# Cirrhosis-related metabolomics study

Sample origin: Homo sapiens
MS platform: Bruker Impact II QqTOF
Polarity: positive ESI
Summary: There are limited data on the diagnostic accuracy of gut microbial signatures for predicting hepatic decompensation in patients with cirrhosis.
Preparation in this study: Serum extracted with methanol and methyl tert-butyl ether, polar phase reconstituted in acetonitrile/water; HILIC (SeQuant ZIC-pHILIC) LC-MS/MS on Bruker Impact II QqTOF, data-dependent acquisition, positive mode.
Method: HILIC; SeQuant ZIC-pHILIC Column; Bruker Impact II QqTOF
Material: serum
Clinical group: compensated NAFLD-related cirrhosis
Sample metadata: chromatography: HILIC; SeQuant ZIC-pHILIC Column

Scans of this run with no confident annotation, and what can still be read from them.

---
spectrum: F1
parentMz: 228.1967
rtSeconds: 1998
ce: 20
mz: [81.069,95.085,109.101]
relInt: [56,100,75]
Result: The ion is C13H26NO2+. A better scan would help confirm this. Estimated probability 0.98.
Annotated peaks: 109.101 C8H13+; 95.085 C7H11+; 81.069 C6H9+

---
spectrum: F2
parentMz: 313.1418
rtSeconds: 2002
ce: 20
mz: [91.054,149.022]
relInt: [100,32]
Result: Benzyl butyl phthalate, CCCCOC(=O)c1ccccc1C(=O)OCc1ccccc1 or a close isomer (C19H20O4, [M+H]+). Likely class: Benzene and substituted derivatives. Estimated probability 0.96.
Structure candidates for C19H20O4 [M+H]+, most likely first: Benzyl butyl phthalate, CCCCOC(=O)c1ccccc1C(=O)OCc1ccccc1 0.47; other 0.53
Annotated peaks: 149.022 C8H5O3+; 91.054 C7H7+

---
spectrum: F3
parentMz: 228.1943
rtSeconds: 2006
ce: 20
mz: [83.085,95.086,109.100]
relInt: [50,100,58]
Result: The ion is C13H26NO2+. Estimated probability 1.00.
Annotated peaks: 109.100 C8H13+; 95.086 C7H11+; 83.085 C6H11+

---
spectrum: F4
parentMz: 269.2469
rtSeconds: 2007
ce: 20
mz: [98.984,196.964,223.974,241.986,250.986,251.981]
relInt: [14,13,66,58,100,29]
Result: Likely inorganic or metal-containing ion. Estimated probability 0.80.

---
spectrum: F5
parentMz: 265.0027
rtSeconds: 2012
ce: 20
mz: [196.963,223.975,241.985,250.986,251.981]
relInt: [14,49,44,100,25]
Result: Likely inorganic or metal-containing ion. Estimated probability 0.80.

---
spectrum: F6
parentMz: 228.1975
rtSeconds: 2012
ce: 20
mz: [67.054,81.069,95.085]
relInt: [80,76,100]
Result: The ion is C13H26NO2+. A better scan would help confirm this. Estimated probability 0.98.
Annotated peaks: 95.085 C7H11+; 81.069 C6H9+; 67.054 C5H7+

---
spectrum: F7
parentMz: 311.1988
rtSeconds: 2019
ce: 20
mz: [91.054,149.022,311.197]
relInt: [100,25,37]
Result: The ion is C21H27O2+. A better scan would help confirm this. Estimated probability 0.96.
Annotated peaks: 91.054 C7H7+

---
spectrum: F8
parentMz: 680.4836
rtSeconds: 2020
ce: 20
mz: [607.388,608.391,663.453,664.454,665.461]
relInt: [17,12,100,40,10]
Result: Best ion formula, uncertain: C42H67NO4P+. Estimated probability 0.67.
Annotated peaks: 663.453 C42H64O4P+; 608.391 C37H55NO4P+; 607.388 C38H56O4P+

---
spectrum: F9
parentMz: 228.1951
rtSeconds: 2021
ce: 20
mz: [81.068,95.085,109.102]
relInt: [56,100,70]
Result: The ion is C13H26NO2+. Estimated probability 1.00.
Annotated peaks: 109.102 C8H13+; 95.085 C7H11+; 81.068 C6H9+

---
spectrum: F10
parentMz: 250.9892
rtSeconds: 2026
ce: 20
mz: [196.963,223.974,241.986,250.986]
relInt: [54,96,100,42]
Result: Likely inorganic or metal-containing ion. Estimated probability 0.80.

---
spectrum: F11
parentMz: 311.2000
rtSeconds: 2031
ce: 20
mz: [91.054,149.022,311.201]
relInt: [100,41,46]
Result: The ion is C21H27O2+. A better scan would help confirm this. Estimated probability 0.96.
Annotated peaks: 311.201 precursor; 91.054 C7H7+

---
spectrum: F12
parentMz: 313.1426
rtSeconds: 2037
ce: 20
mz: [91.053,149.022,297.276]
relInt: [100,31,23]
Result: [M+H]+ of C19H20O4; probably Benzyl butyl phthalate, CCCCOC(=O)c1ccccc1C(=O)OCc1ccccc1 or a near isomer. Likely class: Benzene and substituted derivatives. A better scan would help confirm this. Estimated probability 0.83.
Structure candidates for C19H20O4 [M+H]+, most likely first: Benzyl butyl phthalate, CCCCOC(=O)c1ccccc1C(=O)OCc1ccccc1 0.83; other 0.17
Annotated peaks: 149.022 C8H5O3+; 91.053 C7H7+

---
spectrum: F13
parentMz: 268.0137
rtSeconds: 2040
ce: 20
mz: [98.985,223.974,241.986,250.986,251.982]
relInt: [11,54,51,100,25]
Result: Likely inorganic or metal-containing ion. Estimated probability 0.80.

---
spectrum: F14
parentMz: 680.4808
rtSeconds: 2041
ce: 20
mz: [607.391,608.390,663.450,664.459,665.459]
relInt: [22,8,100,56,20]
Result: [M+NH4]+ of C42H63O4P; best candidate, uncertain: Tris(2,4-di-tert-butylphenyl)phosphate, CC(C)(C)c1ccc(OP(=O)(Oc2ccc(C(C)(C)C)cc2C(C)(C)C)Oc2ccc(C(C)(C)C)cc2C(C)(C)C)c(C(C)(C)C)c1. Estimated probability 0.51.
Structure candidates for C42H63O4P [M+NH4]+, most likely first: Tris(2,4-di-tert-butylphenyl)phosphate, CC(C)(C)c1ccc(OP(=O)(Oc2ccc(C(C)(C)C)cc2C(C)(C)C)Oc2ccc(C(C)(C)C)cc2C(C)(C)C)c(C(C)(C)C)c1 0.51; other 0.49
Annotated peaks: 663.450 C42H64O4P+; 608.390 C37H55NO4P+; 607.391 C38H56O4P+

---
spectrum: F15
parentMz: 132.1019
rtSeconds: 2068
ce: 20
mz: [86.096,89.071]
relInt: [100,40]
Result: C6H14NO2+; most likely C6H13NO2 as [M+H]+. No structure assigned. Likely class: Carboxylic acids and derivatives. Estimated probability 0.99.
Structure candidates for C6H13NO2 [M+H]+, most likely first: Leucine, CC(C)CC(N)C(=O)O 0.14; Isoleucine, CCC(C)C(N)C(=O)O 0.08; other 0.78
Annotated peaks: 86.096 C5H12N+
